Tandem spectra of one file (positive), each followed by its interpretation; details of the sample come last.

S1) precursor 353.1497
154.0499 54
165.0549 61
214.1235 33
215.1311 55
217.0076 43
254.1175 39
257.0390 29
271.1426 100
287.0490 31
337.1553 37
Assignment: Unassigned. It comes off at 723 s.

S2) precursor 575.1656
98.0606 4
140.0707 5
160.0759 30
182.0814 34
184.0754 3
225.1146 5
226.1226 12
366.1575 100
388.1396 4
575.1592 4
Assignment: Formula candidates: C30H27N2O10+ (96% of fragment height). It comes off at 725 s.

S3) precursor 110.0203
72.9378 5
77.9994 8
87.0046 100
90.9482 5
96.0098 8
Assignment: Likely magnesium adduct ion: MgC2H4N3O+. It comes off at 727 s.

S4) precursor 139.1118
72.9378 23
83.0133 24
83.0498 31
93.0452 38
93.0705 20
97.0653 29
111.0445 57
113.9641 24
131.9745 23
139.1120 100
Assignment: The ion is C9H15O+. It comes off at 728 s.

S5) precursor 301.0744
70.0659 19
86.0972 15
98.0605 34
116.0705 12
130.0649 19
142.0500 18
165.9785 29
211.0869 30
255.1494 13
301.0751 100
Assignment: Fragments with one fitting formula: 130.0649 C9H8N+, 98.0605 C5H8NO+, 86.0972 C5H12N+, 70.0659 C4H8N+. Commonly read as 130.0649 (indole methylene), 86.0972 (leucine or isoleucine immonium), 70.0659 (proline immonium), though other structures fit. It comes off at 732 s.

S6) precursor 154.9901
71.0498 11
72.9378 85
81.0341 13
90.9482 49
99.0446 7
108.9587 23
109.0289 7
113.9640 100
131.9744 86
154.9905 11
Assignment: Likely inorganic or metal-containing ion. It comes off at 732 s.

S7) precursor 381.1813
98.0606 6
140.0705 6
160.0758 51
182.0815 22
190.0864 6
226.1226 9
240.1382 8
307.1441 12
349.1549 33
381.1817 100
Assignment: Tentative composition C22H25N2O4+. This scan alone may not settle the call. It comes off at 732 s.
Peaks:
381.1817: C22H25N2O4+ (precursor)
349.1549: C21H21N2O3+ (CH4O lost)
307.1441: C19H19N2O2+ (C3H6O2 lost)
240.1382: C16H18NO+
226.1226: C15H16NO+
190.0864: C11H12NO2+
182.0815: C9H12NO3+
160.0758: C10H10NO+
140.0705: C7H10NO2+
98.0606: C5H8NO+

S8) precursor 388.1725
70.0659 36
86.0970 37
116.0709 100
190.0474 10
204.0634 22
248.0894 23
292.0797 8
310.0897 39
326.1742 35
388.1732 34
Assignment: Tentative composition C19H27NNaO6+. It comes off at 737 s.
Ranked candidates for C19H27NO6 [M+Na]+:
Harzianic acid, CCCC=CC=CC(O)=C1C(=O)C(CC(O)(C(=O)O)C(C)C)N(C)C1=O 0.13
CCCC=CC=CC(O)=C1C(=O)NC(CC(O)(C(=O)O)C(C)CC)C1=O (in silico) 0.04
none of these 0.83
Peaks:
388.1732: C19H27NNaO6+ (precursor)
326.1742: C18H25NNaO3+ (CH2O3 lost)
292.0797: C12H15NNaO6+ (C7H12 lost)
248.0894: C11H15NNaO4+
204.0634: C9H11NNaO3+
190.0474: C8H9NNaO3+
116.0709: C5H10NO2+
86.0970: C5H12N+
70.0659: C4H8N+

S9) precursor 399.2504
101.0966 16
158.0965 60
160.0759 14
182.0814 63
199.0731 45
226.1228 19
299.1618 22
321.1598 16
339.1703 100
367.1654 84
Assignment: Tentative composition C18H40O7P+. Much of the strong signal is not assigned to this ion. It comes off at 741 s.

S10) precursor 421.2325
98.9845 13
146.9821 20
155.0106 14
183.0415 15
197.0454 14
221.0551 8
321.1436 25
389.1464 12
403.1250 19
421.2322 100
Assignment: Tentatively Tri(butoxyethyl)phosphate, CCCCOCCOP(=O)(OCCOCCCC)OCCOCCCC (C18H39O7P, [M+Na]+). Class: Organic phosphoric acids and derivatives. It comes off at 742 s.
Ranked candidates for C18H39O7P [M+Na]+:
Tri(butoxyethyl)phosphate, CCCCOCCOP(=O)(OCCOCCCC)OCCOCCCC 0.67
none of these 0.33
Peaks:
421.2322: C18H39NaO7P+ (precursor)
321.1436: C12H27NaO6P+
221.0551: C6H15NaO5P+
146.9821: C2H5NaO4P+

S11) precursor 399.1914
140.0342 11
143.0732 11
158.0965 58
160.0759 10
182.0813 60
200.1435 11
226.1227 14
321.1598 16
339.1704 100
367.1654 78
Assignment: Formula candidates: C22H27N2O5+ (91% of fragment height). Top candidate: [M+H]+ of C22H26N2O5. Assuming C22H27N2O5+: fragments: 367.1654 C21H23N2O4+, 339.1704 C20H23N2O3+, 321.1598 C20H21N2O2+, 226.1227 C15H16NO+, 200.1435 C14H18N+, 182.0813 C9H12NO3+, 160.0759 C10H10NO+, 158.0965 C11H12N+, 140.0342 C6H6NO3+. Precursor loses CH4O to 367.1654, C2H4O2 to 339.1704. It comes off at 747 s.

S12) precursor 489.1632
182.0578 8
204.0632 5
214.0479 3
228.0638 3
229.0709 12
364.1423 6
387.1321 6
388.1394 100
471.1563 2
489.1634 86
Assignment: Likely formula C25H26N2O7 ([M+Na]+, ion C25H26N2NaO7+). It comes off at 751 s.
Peaks:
489.1634: C25H26N2NaO7+ (precursor)
388.1394: C20H22NO7+
387.1321: C21H20N2NaO4+
229.0709: C10H13O6+
204.0632: C9H11NNaO3+
182.0578: C10H9NNaO+

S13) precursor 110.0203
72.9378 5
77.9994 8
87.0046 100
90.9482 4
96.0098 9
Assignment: Likely magnesium adduct ion: MgC2H4N3O+. This scan alone may not settle the call. It comes off at 752 s.

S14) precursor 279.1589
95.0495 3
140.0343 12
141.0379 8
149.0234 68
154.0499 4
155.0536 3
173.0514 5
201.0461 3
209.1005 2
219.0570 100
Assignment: Likely formula C16H22O4 ([M+H]+, ion C16H23O4+). It comes off at 755 s.

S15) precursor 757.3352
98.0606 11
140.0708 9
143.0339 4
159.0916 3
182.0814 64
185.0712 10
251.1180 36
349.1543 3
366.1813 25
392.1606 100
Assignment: Formula candidates: C30H53N4O18+ (100% of fragment height). Fragments with one fitting formula: 140.0708 C7H10NO2+, 98.0606 C5H8NO+. It comes off at 755 s.

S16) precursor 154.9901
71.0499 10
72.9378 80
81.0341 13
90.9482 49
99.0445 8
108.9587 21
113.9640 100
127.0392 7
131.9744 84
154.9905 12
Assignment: Likely inorganic or metal-containing ion. It comes off at 756 s.

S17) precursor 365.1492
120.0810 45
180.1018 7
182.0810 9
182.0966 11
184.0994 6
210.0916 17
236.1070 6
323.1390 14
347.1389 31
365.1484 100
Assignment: Formula candidates: C13H25N4O6S+ (100% of fragment height). Precursor loses H2O to 347.1389, C2H2O to 323.1390, C5H7NO3 to 236.1070. Fragments with one fitting formula: 120.0810 C8H10N+. Commonly read as 120.0810 (phenylalanine immonium), though other structures fit. It comes off at 757 s.

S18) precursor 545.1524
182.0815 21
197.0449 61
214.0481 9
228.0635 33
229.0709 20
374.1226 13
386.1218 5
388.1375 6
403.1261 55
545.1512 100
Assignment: Formula candidates: C27H26N2NaO9+ (97% of fragment height). It comes off at 758 s.

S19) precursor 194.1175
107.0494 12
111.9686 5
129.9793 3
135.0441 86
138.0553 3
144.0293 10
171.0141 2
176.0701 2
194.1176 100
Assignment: Tentatively (4-carboxyphenyl)methyl-trimethylazanium, C[N+](C)(C)Cc1ccc(C(=O)O)cc1 or a related isomer (C11H16NO2, [M]+). It comes off at 759 s.
Ranked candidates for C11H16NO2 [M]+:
(4-carboxyphenyl)methyl-trimethylazanium, C[N+](C)(C)Cc1ccc(C(=O)O)cc1 0.48
(3-carboxyphenyl)methyl-trimethylazanium, C[N+](C)(C)Cc1cccc(C(=O)O)c1 0.06
none of these 0.46
Peaks:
194.1176: C11H16NO2+ (precursor)
135.0441: C8H7O2+ (C3H9N lost)
107.0494: C7H7O+ (C4H9NO lost)

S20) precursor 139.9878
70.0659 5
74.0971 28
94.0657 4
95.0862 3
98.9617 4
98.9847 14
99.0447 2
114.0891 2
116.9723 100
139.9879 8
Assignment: Likely inorganic or metal-containing ion. It comes off at 759 s.

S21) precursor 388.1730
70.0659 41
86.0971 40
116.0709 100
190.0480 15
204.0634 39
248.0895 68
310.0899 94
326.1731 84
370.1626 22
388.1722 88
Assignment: Tentative composition C19H27NNaO6+. It comes off at 762 s.
Ranked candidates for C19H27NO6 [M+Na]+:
Harzianic acid, CCCC=CC=CC(O)=C1C(=O)C(CC(O)(C(=O)O)C(C)C)N(C)C1=O 0.13
CCCC=CC=CC(O)=C1C(=O)NC(CC(O)(C(=O)O)C(C)CC)C1=O (in silico) 0.04
none of these 0.83
Peaks:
388.1722: C19H27NNaO6+ (precursor)
370.1626: C19H25NNaO5+ (H2O lost)
326.1731: C18H25NNaO3+ (CH2O3 lost)
248.0895: C11H15NNaO4+
204.0634: C9H11NNaO3+
190.0480: C8H9NNaO3+
116.0709: C5H10NO2+
86.0971: C5H12N+
70.0659: C4H8N+

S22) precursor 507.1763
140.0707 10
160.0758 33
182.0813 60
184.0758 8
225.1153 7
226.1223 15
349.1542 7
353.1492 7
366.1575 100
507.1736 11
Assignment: Likely calcium adduct ion: CaC17H38NO11Cl+. It comes off at 769 s.

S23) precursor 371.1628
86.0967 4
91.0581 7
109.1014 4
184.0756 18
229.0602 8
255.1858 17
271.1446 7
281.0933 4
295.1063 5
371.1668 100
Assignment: Fragments with one fitting formula: 109.1014 C8H13+, 86.0967 C5H12N+. It comes off at 771 s.

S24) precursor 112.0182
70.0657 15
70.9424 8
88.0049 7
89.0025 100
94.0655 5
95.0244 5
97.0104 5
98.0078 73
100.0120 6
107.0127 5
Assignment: No annotation. It comes off at 773 s.

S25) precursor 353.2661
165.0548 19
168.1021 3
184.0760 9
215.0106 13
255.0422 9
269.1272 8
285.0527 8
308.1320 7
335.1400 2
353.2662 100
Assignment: No annotation. It comes off at 775 s.

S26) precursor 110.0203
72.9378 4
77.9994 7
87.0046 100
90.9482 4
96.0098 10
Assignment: Likely magnesium adduct ion: MgC2H4N3O+. It comes off at 777 s.

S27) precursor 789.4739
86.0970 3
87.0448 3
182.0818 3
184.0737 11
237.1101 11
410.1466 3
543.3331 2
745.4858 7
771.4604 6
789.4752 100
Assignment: Precursor loses CO2 to 745.4858. Fragments with one fitting formula: 87.0448 C4H7O2+, 86.0970 C5H12N+. It comes off at 781 s.

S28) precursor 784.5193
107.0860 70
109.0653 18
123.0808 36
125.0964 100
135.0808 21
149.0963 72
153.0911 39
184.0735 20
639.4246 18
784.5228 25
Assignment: Tentatively COC1CC(CC2CCC(C)C(C(C)C(=O)O)O2)OC2(OC(C)(C3CCC(C)(C4OC(C5OC(O)(COC(C)=O)C(C)CC5C)CC4C)O3)CC2C)C1C or a related isomer (C42H70O12, [M+NH4]+). It comes off at 781 s.
Ranked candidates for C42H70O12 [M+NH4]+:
COC1CC(CC2CCC(C)C(C(C)C(=O)O)O2)OC2(OC(C)(C3CCC(C)(C4OC(C5OC(O)(COC(C)=O)C(C)CC5C)CC4C)O3)CC2C)C1C 0.39
none of these 0.61
Peaks:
784.5228: C42H74NO12+ (precursor)
184.0735: C9H12O4+•
153.0911: C9H13O2+
149.0963: C10H13O+
135.0808: C9H11O+
125.0964: C8H13O+
123.0808: C8H11O+
109.0653: C7H9O+
107.0860: C8H11+

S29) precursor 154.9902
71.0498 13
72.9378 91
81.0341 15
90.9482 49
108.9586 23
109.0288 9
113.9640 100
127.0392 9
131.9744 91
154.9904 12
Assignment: Likely inorganic or metal-containing ion. It comes off at 782 s.

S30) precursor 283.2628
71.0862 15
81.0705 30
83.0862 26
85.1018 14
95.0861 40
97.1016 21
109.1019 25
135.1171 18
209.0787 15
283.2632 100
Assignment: Fragments with one fitting formula: 109.1019 C8H13+, 97.1016 C7H13+, 95.0861 C7H11+, 85.1018 C6H13+, 83.0862 C6H11+, 81.0705 C6H9+, 71.0862 C5H11+. It comes off at 783 s.

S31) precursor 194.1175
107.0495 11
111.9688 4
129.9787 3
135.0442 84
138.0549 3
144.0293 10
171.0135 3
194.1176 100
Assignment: Tentatively (4-carboxyphenyl)methyl-trimethylazanium, C[N+](C)(C)Cc1ccc(C(=O)O)cc1 or a related isomer (C11H16NO2, [M]+). It comes off at 789 s.
Ranked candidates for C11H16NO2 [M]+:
(4-carboxyphenyl)methyl-trimethylazanium, C[N+](C)(C)Cc1ccc(C(=O)O)cc1 0.48
(3-carboxyphenyl)methyl-trimethylazanium, C[N+](C)(C)Cc1cccc(C(=O)O)c1 0.06
none of these 0.46
Peaks:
194.1176: C11H16NO2+ (precursor)
135.0442: C8H7O2+ (C3H9N lost)
107.0495: C7H7O+ (C4H9NO lost)

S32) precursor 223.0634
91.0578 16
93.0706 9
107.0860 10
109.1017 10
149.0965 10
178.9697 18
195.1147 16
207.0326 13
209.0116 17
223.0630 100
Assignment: Fragments with one fitting formula: 107.0860 C8H11+, 93.0706 C7H9+. It comes off at 791 s.

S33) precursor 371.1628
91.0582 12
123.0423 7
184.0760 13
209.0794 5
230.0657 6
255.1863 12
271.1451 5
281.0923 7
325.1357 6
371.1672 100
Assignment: Likely siloxane background ion. This scan alone may not settle the call. It comes off at 797 s.

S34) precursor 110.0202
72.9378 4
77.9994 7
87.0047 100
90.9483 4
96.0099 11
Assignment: Likely magnesium adduct ion: MgC2H4N3O+. It comes off at 801 s.

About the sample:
Mass spectrometer: Q Exactive
Study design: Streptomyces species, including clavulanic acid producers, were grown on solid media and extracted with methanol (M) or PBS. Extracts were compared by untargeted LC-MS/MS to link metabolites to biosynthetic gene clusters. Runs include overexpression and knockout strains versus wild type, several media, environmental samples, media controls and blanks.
Run type: blank
Title: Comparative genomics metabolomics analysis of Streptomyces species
